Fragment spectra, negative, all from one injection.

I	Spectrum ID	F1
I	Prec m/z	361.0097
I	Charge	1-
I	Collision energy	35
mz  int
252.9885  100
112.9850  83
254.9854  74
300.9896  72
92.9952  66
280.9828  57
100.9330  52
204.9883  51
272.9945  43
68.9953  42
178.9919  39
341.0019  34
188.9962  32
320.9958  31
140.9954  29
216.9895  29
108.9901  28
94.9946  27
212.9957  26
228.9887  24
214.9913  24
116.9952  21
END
Mass differences fit HF to 341.0019. Tentative formulas, best first: C15H9ClF3O5- 0.27. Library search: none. The spectrum may be mixed. Observed at 9.4 min.

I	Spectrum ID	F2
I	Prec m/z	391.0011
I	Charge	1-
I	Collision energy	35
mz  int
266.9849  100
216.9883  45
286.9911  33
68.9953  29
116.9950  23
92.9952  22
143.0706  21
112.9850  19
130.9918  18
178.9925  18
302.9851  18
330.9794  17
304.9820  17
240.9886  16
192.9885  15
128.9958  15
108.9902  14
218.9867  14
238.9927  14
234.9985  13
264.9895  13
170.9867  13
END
No formula scored well. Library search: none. Observed at 12.8 min.

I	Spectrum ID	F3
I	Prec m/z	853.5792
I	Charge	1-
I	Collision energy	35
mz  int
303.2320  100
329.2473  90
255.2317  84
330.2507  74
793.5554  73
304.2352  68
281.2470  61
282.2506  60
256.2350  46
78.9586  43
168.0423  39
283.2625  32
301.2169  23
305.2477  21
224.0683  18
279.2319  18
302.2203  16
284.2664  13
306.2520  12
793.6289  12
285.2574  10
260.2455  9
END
Lipid PC 38:5 (C46H82NO8P, [M+HCOO]-); chains and positions are not fixed. What was isolated is the M+1 isotope of that ion. Observed at 10.6 min.

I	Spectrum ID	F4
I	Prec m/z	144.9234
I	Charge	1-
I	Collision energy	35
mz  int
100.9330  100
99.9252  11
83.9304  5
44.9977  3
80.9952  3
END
Reads as inorganic or metal-containing ion. Observed at 9.6 min.

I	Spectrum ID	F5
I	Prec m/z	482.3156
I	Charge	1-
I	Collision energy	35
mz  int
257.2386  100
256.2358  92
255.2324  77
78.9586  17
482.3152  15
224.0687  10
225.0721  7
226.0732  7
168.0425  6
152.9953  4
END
Likely formula C23H48NO7P ([M-H]-, ion C23H47NO7P-). Likely class: Glycerophospholipids. What was isolated is the M+2 isotope of that ion. Observed at 13.2 min.

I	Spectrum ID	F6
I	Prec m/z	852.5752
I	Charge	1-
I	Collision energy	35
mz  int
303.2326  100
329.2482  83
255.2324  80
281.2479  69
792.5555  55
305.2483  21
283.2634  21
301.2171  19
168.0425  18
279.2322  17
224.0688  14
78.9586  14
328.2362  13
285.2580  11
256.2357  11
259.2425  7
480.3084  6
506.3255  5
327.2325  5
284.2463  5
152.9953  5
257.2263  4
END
Composition C47H83NO10P-; not identified further. Observed at 10.6 min.

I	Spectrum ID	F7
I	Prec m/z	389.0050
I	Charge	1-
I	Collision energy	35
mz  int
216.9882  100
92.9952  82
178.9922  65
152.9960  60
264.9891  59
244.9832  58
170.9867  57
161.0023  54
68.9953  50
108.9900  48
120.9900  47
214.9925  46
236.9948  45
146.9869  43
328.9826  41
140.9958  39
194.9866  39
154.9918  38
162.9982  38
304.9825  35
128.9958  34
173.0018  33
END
Mass differences fit C2H4O2 to 328.9826. No formula scored well. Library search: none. Observed at 12.5 min.

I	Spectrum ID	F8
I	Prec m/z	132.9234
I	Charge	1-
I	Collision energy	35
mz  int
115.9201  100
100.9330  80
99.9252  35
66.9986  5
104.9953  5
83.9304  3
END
Reads as inorganic or metal-containing ion. Observed at 9.7 min.

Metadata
Sample origin: Homo sapiens
MS platform: Thermo Orbitrap Fusion Lumos Tribrid
Study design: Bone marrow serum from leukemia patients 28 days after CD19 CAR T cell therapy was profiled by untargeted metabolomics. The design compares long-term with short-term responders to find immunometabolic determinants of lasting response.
Run details: method: reversed-phase negative; treatment: CD19 CAR T cell therapy; time: day 28 after CAR T infusion; material: bone marrow serum; clinical group: leukemia, short-term responder to CD19 CAR T therapy
Project: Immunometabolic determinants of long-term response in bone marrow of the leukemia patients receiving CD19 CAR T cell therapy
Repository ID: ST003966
